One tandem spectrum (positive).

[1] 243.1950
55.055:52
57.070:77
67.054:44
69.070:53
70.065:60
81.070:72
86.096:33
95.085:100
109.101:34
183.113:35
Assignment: By mass alone: 109.101 C8H13+, 95.085 C7H11+, 81.070 C6H9+, 69.070 C5H9+, 67.054 C5H7+, 57.070 C4H9+, 55.055 C4H7+. RT = 6 s

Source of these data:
Species: Mus musculus
Acquired on: Q Exactive
This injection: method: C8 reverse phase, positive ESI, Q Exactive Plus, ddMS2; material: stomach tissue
Study: Mice GIMap Stomach Positive
